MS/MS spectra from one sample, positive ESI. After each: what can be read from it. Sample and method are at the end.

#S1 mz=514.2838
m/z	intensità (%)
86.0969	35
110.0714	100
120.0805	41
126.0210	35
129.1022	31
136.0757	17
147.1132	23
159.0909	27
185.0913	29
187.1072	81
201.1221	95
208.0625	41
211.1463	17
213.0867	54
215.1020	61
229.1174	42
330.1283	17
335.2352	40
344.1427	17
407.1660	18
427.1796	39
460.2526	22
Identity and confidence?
Composition C26H44NO7S+; not identified further. This scan alone may not settle the call. Retention time: 3.8 min.

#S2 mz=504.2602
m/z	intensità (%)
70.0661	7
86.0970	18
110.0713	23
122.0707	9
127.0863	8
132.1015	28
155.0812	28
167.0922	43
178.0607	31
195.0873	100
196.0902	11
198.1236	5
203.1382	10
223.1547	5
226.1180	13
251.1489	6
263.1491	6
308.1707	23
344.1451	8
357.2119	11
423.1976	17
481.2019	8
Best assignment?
By mass alone: 86.0970 C5H12N+, 70.0661 C4H8N+. Often a marker: 86.0970 (leucine or isoleucine immonium); isomers are possible. Retention time: 3.6 min.

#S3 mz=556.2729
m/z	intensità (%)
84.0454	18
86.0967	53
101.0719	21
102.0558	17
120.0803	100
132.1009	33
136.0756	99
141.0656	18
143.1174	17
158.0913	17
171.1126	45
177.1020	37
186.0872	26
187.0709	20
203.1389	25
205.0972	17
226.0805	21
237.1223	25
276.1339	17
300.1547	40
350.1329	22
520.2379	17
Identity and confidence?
By mass alone: 102.0558 C4H8NO2+, 101.0719 C4H9N2O+, 86.0967 C5H12N+, 84.0454 C4H6NO+. Often a marker: 86.0967 (leucine or isoleucine immonium), 84.0454 (glutamate or glutamine fragment); isomers are possible. Retention time: 3.7 min.

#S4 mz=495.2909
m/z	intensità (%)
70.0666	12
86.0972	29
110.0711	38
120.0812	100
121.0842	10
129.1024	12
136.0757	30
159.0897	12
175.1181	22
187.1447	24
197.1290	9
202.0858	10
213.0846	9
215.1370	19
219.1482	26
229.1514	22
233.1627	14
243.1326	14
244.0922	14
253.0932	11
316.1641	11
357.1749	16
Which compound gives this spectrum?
By mass alone: 86.0972 C5H12N+. Often a marker: 86.0972 (leucine or isoleucine immonium); isomers are possible. Retention time: 3.8 min.

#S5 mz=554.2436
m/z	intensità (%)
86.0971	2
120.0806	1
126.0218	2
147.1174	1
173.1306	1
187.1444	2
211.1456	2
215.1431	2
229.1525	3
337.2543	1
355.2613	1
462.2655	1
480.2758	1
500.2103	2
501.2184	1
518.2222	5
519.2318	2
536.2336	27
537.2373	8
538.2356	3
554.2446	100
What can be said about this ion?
Precursor loses H2O to 536.2336, 2 H2O to 518.2222. By mass alone: 86.0971 C5H12N+. Candidate ion formulas, none certain: C31H37N3NaO3S+, score 0.12. Retention time: 4.0 min.

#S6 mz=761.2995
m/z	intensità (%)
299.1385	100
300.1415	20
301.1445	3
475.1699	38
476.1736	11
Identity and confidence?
Tentatively Bilirubin glucuronide, C=CC1=C(C)C(=Cc2[nH]c(Cc3[nH]c(C=C4NC(=O)C(C)=C4C=C)c(C)c3CCC(=O)O)c(CCC(=O)OC3OC(C(=O)O)C(O)C(O)C3O)c2C)NC1=O or a related isomer (C39H44N4O12, [M+H]+). Retention time: 5.6 min.
Candidates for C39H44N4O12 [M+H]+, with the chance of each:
  Bilirubin glucuronide, C=CC1=C(C)C(=Cc2[nH]c(Cc3[nH]c(C=C4NC(=O)C(C)=C4C=C)c(C)c3CCC(=O)O)c(CCC(=O)OC3OC(C(=O)O)C(O)C(O)C3O)c2C)NC1=O (0.23)
  mono(glucosyluronic acid)bilirubin, C=CC1=C(C)C(=Cc2[nH]c(Cc3[nH]c(C=C4NC(=O)C(C)=C4C=C)c(C)c3CCC(=O)OC3OC(C(=O)O)C(O)C(O)C3O)c(CCC(=O)O)c2C)NC1=O (0.21)
  C=CC1=C(C)C(=Cc2[nH]c(Cc3[nH]c(C=C4NC(=O)C(C)=C4C=C)c(C)c3CCC(=O)O)c(CCC(=O)OC3C(O)C(O)OC(C(=O)O)C3O)c2C)NC1=O (0.03)
  C=CC1=C(C)C(=Cc2[nH]c(Cc3[nH]c(C=C4NC(=O)C(C)=C4C=C)c(C)c3CCC(=O)O)c(CCC(=O)OC3C(O)OC(C(=O)O)C(O)C3O)c2C)NC1=O (0.03)
  something else (0.50)
Peaks:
  299.1385: C17H19N2O3+
  475.1699: C23H27N2O9+

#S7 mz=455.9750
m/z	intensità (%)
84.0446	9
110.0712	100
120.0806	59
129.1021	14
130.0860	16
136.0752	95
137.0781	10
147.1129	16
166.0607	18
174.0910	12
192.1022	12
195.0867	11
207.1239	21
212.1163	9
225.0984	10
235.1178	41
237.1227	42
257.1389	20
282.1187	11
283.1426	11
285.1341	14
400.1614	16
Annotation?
By mass alone: 84.0446 C4H6NO+. Retention time: 3.5 min.

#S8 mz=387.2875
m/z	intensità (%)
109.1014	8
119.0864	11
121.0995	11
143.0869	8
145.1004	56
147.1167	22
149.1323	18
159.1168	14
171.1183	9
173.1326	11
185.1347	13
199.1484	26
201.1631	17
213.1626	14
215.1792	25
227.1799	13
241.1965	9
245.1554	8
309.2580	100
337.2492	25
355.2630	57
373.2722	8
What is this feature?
Tentatively methyl (3alpha)-3-hydroxy-12-oxocholan-24-oate, COC(=O)CCC(C)C1CCC2C3CCC4CC(O)CCC4(C)C3CC(=O)C12C or a related isomer (C25H40O4, [M+H-H2O]+). Retention time: 5.7 min.
Candidates, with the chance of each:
  methyl (3alpha)-3-hydroxy-12-oxocholan-24-oate, COC(=O)CCC(C)C1CCC2C3CCC4CC(O)CCC4(C)C3CC(=O)C12C as [M+H-H2O]+ (0.31)
  COC1CCC2(C)C(CCC3C2CC(=O)C2(C)C(C(C)CCC(=O)O)CCC32)C1 as [M+H-H2O]+ (0.09)
  COC(=O)CCCC1CCC2C3CCC4CCC(C)=CC4(C)C3CC(=O)C12C as [M+H]+ (0.04)
  COC(=O)CCC(C)C1CCC2C3CCC4CC=CCC4(C)C3CC(=O)C12C as [M+H]+ (in silico) (0.03)
  something else (0.53)
Peaks:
  109.1014: C8H13+
  119.0864: C9H11+
  145.1004: C11H13+
  149.1323: C11H17+
  159.1168: C12H15+
  173.1326: C13H17+
  199.1484: C15H19+
  201.1631: C15H21+
  213.1626: C16H21+
  215.1792: C16H23+
  227.1799: C17H23+
  309.2580: C23H33+ (C2H6O3 lost)
  355.2630: C24H35O2+ (CH4O lost)
  373.2722: C24H37O3+ (CH2 lost)

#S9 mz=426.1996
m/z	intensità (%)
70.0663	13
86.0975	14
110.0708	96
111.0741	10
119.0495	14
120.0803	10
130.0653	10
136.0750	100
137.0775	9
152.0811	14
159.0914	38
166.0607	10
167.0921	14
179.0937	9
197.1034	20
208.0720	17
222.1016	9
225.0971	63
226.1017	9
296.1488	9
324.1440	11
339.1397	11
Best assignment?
By mass alone: 152.0811 C7H10N3O+, 130.0653 C9H8N+, 86.0975 C5H12N+. Retention time: 3.8 min.

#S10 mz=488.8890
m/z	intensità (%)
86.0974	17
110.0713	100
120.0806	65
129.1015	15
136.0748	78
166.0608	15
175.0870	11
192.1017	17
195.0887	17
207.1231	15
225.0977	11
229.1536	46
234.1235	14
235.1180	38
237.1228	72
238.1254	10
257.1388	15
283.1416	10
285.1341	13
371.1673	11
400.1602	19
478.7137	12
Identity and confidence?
By mass alone: 86.0974 C5H12N+. Often a marker: 86.0974 (leucine or isoleucine immonium); isomers are possible. Retention time: 3.5 min.

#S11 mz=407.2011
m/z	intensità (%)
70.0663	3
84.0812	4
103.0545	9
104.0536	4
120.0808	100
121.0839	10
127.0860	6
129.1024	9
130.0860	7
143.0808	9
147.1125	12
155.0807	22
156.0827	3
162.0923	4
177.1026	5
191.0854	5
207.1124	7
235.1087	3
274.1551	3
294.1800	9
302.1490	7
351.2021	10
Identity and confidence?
By mass alone: 143.0808 C6H11N2O2+, 103.0545 C8H7+. Retention time: 3.6 min.

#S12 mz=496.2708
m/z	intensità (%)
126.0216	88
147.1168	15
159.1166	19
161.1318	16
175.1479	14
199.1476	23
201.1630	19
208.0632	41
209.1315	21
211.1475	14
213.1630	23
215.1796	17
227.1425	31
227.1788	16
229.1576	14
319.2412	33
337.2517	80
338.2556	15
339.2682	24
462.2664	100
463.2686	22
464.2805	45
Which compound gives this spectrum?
Tentative composition C26H42NO6S+. Retention time: 4.3 min.
Peaks:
  126.0216: C2H8NO3S+
  159.1166: C12H15+
  161.1318: C12H17+
  175.1479: C13H19+
  199.1476: C15H19+
  201.1630: C15H21+
  208.0632: C7H14NO4S+
  209.1315: C16H17+
  211.1475: C16H19+
  213.1630: C16H21+
  215.1796: C16H23+
  227.1425: C16H19O+
  227.1788: C17H23+
  229.1576: C16H21O+
  319.2412: C24H31+
  337.2517: C24H33O+
  339.2682: C24H35O+

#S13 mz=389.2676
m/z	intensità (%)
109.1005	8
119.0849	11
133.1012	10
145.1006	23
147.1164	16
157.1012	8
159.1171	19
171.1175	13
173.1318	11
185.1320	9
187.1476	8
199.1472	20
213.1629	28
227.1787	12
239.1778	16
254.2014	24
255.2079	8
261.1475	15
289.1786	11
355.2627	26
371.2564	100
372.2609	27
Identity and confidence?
Tentatively CC(CCC(=O)OO)C1CCC2C3C(O)CC4CC(O)CCC4(C)C3CC(O)C12C or a related isomer (C24H40O6, [M+H-2H2O]+). Retention time: 4.6 min.
Candidates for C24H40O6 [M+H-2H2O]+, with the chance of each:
  CC(CCC(=O)OO)C1CCC2C3C(O)CC4CC(O)CCC4(C)C3CC(O)C12C (0.36)
  CC(CCC(=O)O)C1(O)CCC2C3C(O)CC4CC(O)CCC4(C)C3CC(O)C21C (0.06)
  alpha-Phocaecholic acid, CC(CC(O)C(=O)O)C1CCC2C3C(O)CC4CC(O)CCC4(C)C3CC(O)C12C (0.05)
  CC(CCC(=O)O)C1CCC2C3C(O)CC4(O)CC(O)CCC4(C)C3CC(O)C12C (0.04)
  something else (0.49)
Peaks:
  109.1005: C8H13+
  119.0849: C9H11+
  133.1012: C10H13+
  145.1006: C11H13+
  157.1012: C12H13+
  159.1171: C12H15+
  171.1175: C13H15+
  173.1318: C13H17+
  185.1320: C14H17+
  187.1476: C14H19+
  199.1472: C15H19+
  213.1629: C16H21+
  227.1787: C17H23+
  239.1778: C18H23+
  254.2014: C19H26+•
  261.1475: C16H21O3+
  289.1786: C18H25O3+
  371.2564: C24H35O3+ (H2O lost)

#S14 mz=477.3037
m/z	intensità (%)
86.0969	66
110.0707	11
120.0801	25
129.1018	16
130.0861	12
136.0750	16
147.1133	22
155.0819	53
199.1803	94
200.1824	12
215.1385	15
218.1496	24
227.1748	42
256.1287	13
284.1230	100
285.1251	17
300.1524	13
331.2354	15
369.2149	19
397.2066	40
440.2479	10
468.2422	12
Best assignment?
Ion C25H41N4O5+, likely [M+H]+ of C25H40N4O5; structure open. This scan alone may not settle the call. Retention time: 3.7 min.
Candidates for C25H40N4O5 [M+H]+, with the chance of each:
  CC(C)CC(N)C(=O)NC(C(=O)NC(C(=O)NC(Cc1ccccc1)C(=O)O)C(C)C)C(C)C (in silico) (0.08)
  CCC(C)C(N)C(=O)NC(C(=O)NC(C(=O)NC(Cc1ccccc1)C(=O)O)C(C)C)C(C)C (in silico) (0.03)
  something else (0.89)
Peaks:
  86.0969: C5H12N+
  110.0707: C5H8N3+
  130.0861: C6H12NO2+
  155.0819: C7H11N2O2+
  199.1803: C11H23N2O+
  215.1385: C10H19N2O3+
  218.1496: C9H20N3O3+
  227.1748: C12H23N2O2+
  256.1287: C11H18N3O4+
  284.1230: C12H18N3O5+
  300.1524: C22H20O+•

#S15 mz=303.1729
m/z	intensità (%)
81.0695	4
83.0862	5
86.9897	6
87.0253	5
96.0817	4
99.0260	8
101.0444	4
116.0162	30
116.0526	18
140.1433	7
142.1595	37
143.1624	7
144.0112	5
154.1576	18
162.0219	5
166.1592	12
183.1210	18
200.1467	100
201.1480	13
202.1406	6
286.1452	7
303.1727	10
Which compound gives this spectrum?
Likely 2-[(2-octyl-1,3-thiazolidine-4-carbonyl)amino]acetic acid, CCCCCCCCC1NC(C(=O)NCC(=O)O)CS1 or a close isomer (C14H26N2O3S, [M+H]+). Retention time: 5.1 min.
Candidates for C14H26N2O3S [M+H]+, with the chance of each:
  2-[(2-octyl-1,3-thiazolidine-4-carbonyl)amino]acetic acid, CCCCCCCCC1NC(C(=O)NCC(=O)O)CS1 (0.71)
  something else (0.29)
Peaks:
  81.0695: C6H9+
  83.0862: C6H11+
  86.9897: C3H3OS+
  87.0253: C4H7S+
  99.0260: C5H7S+
  116.0162: C4H6NOS+
  116.0526: C5H10NS+
  140.1433: C9H18N+
  142.1595: C9H20N+
  144.0112: C5H6NO2S+
  154.1576: C10H20N+
  162.0219: C5H8NO3S+
  166.1592: C11H20N+
  183.1210: C11H19S+
  200.1467: C11H22NS+
  286.1452: C14H24NO3S+ (NH3 lost)
  303.1727: C14H27N2O3S+ (precursor)

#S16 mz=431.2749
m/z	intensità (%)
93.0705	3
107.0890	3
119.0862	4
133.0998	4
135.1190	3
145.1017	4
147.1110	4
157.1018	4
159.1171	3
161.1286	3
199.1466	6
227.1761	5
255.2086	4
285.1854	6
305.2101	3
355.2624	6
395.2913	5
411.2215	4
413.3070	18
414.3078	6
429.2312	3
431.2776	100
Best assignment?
Tentative composition C24H40NaO5+. Retention time: 5.3 min.

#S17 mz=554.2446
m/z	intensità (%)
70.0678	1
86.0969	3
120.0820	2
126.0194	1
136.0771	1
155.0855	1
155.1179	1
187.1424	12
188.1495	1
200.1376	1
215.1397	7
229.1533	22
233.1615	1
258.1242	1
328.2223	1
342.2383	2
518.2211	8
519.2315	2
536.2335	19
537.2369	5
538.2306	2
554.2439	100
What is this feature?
Precursor loses H2O to 536.2335, 2 H2O to 518.2211. By mass alone: 86.0969 C5H12N+. Retention time: 3.9 min.

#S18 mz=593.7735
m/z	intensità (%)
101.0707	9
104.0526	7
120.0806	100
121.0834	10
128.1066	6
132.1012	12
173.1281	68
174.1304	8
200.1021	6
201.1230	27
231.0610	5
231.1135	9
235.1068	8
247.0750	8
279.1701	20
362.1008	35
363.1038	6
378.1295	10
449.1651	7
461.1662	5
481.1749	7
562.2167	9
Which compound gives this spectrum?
By mass alone: 101.0707 C4H9N2O+. Retention time: 4.4 min.

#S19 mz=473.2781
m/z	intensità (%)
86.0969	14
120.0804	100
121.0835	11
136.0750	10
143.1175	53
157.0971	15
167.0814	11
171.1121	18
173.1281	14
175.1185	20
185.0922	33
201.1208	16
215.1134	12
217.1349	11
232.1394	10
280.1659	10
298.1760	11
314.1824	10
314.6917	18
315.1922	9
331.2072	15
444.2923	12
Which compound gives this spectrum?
Ion C22H41N4O5S+, likely [M+H]+ of C22H40N4O5S; structure open. This scan alone may not settle the call. Retention time: 3.6 min.
Peaks:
  86.0969: C5H12N+
  143.1175: C7H15N2O+
  157.0971: C7H13N2O2+
  167.0814: C8H11N2O2+
  171.1121: C8H15N2O2+
  173.1281: C8H17N2O2+
  175.1185: C6H15N4O2+
  185.0922: C8H13N2O3+
  215.1134: C8H15N4O3+
  217.1349: C10H21N2OS+
  280.1659: C14H22N3O3+
  298.1760: C14H24N3O4+
  315.1922: C15H27N2O5+

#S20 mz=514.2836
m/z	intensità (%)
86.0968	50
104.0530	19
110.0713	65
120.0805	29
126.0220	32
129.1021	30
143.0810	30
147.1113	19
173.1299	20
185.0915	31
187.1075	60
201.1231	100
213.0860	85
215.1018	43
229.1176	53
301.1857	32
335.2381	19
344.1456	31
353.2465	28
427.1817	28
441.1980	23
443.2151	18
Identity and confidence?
Composition C26H44NO7S+; not identified further. This scan alone may not settle the call. Retention time: 3.8 min.

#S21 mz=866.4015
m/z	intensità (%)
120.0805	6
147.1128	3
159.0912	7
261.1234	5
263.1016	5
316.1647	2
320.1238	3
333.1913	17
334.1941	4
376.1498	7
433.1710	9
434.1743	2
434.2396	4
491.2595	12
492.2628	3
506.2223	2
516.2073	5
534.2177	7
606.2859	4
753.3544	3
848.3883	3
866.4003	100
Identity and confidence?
Tentative composition C41H56N9O12+. Retention time: 3.5 min.
Peaks:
  159.0912: C10H11N2+
  261.1234: C14H17N2O3+
  316.1647: C17H22N3O3+
  848.3883: C41H54N9O11+ (H2O lost)
  866.4003: C41H56N9O12+ (precursor)

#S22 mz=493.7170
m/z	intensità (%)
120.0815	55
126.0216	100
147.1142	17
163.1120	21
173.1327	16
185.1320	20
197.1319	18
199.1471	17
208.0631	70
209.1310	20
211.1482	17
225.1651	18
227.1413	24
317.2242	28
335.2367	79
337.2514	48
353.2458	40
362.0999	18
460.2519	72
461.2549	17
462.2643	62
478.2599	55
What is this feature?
By mass alone: 173.1327 C13H17+, 163.1120 C11H15O+. Retention time: 4.3 min.

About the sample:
Sample origin: Mus musculus
MS platform: impact
Method: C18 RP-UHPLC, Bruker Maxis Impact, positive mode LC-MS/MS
Keywords: GNPS, Metabolomics, mus musculus
Accession: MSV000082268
